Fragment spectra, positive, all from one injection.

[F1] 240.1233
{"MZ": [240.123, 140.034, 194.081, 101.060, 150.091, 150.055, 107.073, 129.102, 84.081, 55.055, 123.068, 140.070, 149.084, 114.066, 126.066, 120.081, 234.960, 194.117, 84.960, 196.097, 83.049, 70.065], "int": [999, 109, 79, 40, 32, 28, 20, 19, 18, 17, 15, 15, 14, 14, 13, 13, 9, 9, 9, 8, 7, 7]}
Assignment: Ion formula probably C12H18NO4+. This scan alone may not settle the call. It comes off at 0.3 min.
Peaks:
m/z 240.123 C12H18NO4+ (precursor)
m/z 196.097 C10H14NO3+
m/z 194.117 C11H16NO2+
m/z 194.081 C10H12NO3+
m/z 150.091 C9H12NO+
m/z 150.055 C8H8NO2+
m/z 149.084 C9H11NO+•
m/z 140.070 C7H10NO2+
m/z 140.034 C6H6NO3+
m/z 123.068 C7H9NO+•
m/z 120.081 C8H10N+
m/z 107.073 C7H9N+•
m/z 101.060 C5H9O2+
m/z 84.081 C5H10N+
m/z 83.049 C5H7O+
m/z 70.065 C4H8N+
m/z 55.055 C4H7+

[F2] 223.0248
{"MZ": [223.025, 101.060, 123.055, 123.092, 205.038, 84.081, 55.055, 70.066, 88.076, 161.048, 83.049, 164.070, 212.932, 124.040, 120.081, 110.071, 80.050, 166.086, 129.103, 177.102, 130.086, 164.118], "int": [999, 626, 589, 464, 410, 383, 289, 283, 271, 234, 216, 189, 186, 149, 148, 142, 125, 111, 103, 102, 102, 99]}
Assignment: Unassigned. It comes off at 0.3 min.

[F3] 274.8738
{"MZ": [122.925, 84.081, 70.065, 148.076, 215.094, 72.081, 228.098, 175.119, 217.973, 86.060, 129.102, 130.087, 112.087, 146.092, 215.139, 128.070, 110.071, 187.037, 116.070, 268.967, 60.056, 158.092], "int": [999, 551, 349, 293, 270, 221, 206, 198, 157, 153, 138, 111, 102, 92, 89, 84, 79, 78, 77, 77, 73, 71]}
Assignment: Small ions: 72.081 C4H10N+, 70.065 C4H8N+. Possible markers: 70.065 (proline immonium). It comes off at 0.3 min.

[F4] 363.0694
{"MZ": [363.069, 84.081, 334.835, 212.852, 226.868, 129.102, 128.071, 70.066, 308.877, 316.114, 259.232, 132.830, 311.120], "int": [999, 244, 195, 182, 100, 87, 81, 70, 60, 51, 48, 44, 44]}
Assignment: Small ions: 129.102 C6H13N2O+, 128.071 C6H10NO2+, 84.081 C5H10N+, 70.066 C4H8N+. Possible markers: 84.081 (lysine or pipecolate immonium), 70.066 (proline immonium). It comes off at 0.3 min.

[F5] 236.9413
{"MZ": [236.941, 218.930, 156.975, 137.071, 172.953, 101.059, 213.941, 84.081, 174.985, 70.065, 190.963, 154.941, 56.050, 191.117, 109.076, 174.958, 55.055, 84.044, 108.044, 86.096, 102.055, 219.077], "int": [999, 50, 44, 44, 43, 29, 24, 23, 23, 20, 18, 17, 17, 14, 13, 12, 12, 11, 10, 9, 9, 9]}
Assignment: Neutral losses: H2O to 218.930, HPO3 to 156.975. It comes off at 0.3 min.

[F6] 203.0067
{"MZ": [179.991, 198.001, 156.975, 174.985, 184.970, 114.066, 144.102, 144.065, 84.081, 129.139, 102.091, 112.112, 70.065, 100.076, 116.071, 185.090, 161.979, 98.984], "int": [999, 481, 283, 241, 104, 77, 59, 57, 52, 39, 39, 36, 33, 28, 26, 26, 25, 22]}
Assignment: No annotation. It comes off at 0.3 min.

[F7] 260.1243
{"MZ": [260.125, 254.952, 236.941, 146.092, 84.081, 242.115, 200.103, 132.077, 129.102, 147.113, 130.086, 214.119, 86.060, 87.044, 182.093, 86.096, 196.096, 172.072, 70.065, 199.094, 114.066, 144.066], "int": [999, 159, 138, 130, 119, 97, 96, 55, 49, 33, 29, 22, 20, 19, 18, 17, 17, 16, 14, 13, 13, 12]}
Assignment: Likely formula C10H17N3O5 ([M+H]+, ion C10H18N3O5+). This scan alone may not settle the call. It comes off at 0.3 min.
Peaks:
m/z 260.125 C10H18N3O5+ (precursor)
m/z 214.119 C9H16N3O3+
m/z 200.103 C8H14N3O3+
m/z 182.093 C8H12N3O2+
m/z 172.072 C6H10N3O3+
m/z 147.113 C6H15N2O2+
m/z 146.092 C5H12N3O2+
m/z 144.066 C6H10NO3+
m/z 132.077 C4H10N3O2+
m/z 130.086 C6H12NO2+
m/z 129.102 C6H13N2O+
m/z 114.066 C4H8N3O+
m/z 87.044 C4H7O2+
m/z 86.096 C5H12N+
m/z 86.060 C4H8NO+
m/z 84.081 C5H10N+
m/z 70.065 C4H8N+

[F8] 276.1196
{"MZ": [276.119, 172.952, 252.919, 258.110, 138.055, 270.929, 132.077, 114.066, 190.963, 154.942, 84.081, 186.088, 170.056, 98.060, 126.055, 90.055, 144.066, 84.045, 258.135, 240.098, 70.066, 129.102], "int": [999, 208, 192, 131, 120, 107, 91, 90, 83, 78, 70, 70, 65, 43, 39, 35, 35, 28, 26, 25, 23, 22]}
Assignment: Ion formula probably C10H18N3O6+. This scan alone may not settle the call. It comes off at 0.3 min.

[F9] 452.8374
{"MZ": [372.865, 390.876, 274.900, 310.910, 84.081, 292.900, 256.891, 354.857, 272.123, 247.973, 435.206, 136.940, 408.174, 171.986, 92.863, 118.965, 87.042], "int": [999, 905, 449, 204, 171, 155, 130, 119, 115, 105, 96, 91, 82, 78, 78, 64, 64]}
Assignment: Likely inorganic or metal-containing ion. It comes off at 0.3 min.

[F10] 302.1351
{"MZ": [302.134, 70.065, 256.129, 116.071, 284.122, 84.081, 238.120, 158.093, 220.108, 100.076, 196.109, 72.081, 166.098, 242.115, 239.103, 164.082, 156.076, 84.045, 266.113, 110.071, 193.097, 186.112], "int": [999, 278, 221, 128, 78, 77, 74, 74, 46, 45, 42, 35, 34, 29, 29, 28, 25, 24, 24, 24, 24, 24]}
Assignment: Neutral losses: CH2O2 to 256.129, C2H4O2 to 242.115, CH2O2 + H2O to 238.120. Candidate ion formulas, none certain: C12H20N3O6+, score 0.72. The first would be C12H19N3O6 as [M+H]+. Under C12H20N3O6+: fragments: 266.113 C12H16N3O4+, 256.129 C11H18N3O4+, 242.115 C10H16N3O4+, 239.103 C11H15N2O4+, 220.108 C11H14N3O2+, 196.109 C9H14N3O2+, 193.097 C10H13N2O2+, 186.112 C9H16NO3+, 166.098 C8H12N3O+, 164.082 C8H10N3O+, 158.093 C6H12N3O2+, 156.076 C6H10N3O2+, 116.071 C5H10NO2+, 110.071 C5H8N3+, 100.076 C5H10NO+, 84.081 C5H10N+, 84.045 C4H6NO+, 72.081 C4H10N+, 70.065 C4H8N+. It comes off at 0.3 min.

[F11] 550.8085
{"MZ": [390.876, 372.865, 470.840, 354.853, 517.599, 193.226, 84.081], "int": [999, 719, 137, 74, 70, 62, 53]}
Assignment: Likely inorganic or metal-containing ion. It comes off at 0.3 min.

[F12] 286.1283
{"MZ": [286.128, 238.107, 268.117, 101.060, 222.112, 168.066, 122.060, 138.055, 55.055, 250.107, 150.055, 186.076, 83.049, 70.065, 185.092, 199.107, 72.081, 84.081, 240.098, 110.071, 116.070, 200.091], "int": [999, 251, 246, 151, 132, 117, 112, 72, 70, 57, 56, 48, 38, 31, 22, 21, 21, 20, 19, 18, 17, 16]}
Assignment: Ion formula probably C13H20NO6+. The call may need more than this one scan. It comes off at 0.4 min.
Peaks:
m/z 286.128 C13H20NO6+ (precursor)
m/z 268.117 C13H18NO5+
m/z 250.107 C13H16NO4+
m/z 238.107 C12H16NO4+
m/z 222.112 C12H16NO3+
m/z 186.076 C8H12NO4+
m/z 168.066 C8H10NO3+
m/z 150.055 C8H8NO2+
m/z 138.055 C7H8NO2+
m/z 122.060 C7H8NO+
m/z 116.070 C5H10NO2+
m/z 101.060 C5H9O2+
m/z 84.081 C5H10N+
m/z 83.049 C5H7O+
m/z 72.081 C4H10N+
m/z 70.065 C4H8N+
m/z 55.055 C4H7+
Ranked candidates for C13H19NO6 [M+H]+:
OCC1OC(OCCc2ccccn2)C(O)C(O)C1O (in silico) 12%
other 88%

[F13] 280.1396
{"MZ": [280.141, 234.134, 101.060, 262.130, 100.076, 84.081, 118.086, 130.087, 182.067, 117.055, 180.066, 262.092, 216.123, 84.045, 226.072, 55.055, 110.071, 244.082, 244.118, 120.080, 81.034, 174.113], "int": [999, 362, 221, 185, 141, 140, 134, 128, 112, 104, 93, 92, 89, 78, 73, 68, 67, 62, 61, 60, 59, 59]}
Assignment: Neutral losses: H2O to 262.130, CH2O2 to 234.134, C6H10O5 to 118.086, C6H12O6 to 100.076. Small ions: 174.113 C8H16NO3+, 130.087 C6H12NO2+, 118.086 C5H12NO2+, 117.055 C5H9O3+, 110.071 C5H8N3+, 101.060 C5H9O2+, 100.076 C5H10NO+, 84.081 C5H10N+, 84.045 C4H6NO+, 55.055 C4H7+. Possible markers: 110.071 (histidine immonium), 84.081 (lysine or pipecolate immonium), 84.045 (glutamate or glutamine fragment). Candidate ion formulas, none certain: C12H26NO2S2+, score 0.12. It comes off at 0.4 min.

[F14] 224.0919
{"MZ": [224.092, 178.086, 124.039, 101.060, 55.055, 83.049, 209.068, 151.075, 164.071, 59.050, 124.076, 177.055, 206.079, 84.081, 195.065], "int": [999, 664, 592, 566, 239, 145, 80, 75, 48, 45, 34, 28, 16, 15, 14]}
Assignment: Ion formula C11H14NO4+; adduct and structure open. This scan alone may not settle the call. It comes off at 0.4 min.
Peaks:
m/z 224.092 C11H14NO4+ (precursor)
m/z 209.068 C10H11NO4+•
m/z 178.086 C10H12NO2+
m/z 177.055 C10H9O3+
m/z 164.071 C9H10NO2+
m/z 151.075 C9H11O2+
m/z 124.076 C7H10NO+
m/z 124.039 C6H6NO2+
m/z 101.060 C5H9O2+
m/z 83.049 C5H7O+
m/z 59.050 C3H7O+
m/z 55.055 C4H7+

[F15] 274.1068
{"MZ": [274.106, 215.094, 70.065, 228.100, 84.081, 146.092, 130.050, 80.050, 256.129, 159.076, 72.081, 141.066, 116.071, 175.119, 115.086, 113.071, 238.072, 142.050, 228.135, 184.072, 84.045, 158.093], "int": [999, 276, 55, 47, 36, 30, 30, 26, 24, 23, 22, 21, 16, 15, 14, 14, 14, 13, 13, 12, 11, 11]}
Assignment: Candidate ion formulas, none certain: C15H16NO4+, score 0.88. The first would be C15H15NO4 as [M+H]+. Under C15H16NO4+: fragments: 142.050 C6H8NO3+, 130.050 C5H8NO3+, 116.071 C5H10NO2+, 84.081 C5H10N+, 84.045 C4H6NO+, 80.050 C5H6N+, 72.081 C4H10N+, 70.065 C4H8N+. It comes off at 0.4 min.

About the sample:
Sample origin: Homo sapiens
Mass spectrometer: Q Exactive
Study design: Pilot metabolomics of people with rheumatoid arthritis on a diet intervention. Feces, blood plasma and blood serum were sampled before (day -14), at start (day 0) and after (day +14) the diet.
Sample metadata: time: 14 days before diet; treatment: Rox diet; clinical group: rheumatoid arthritis; material: feces
Title: Pilot Data - Human Rheumatoid arthritis
MassIVE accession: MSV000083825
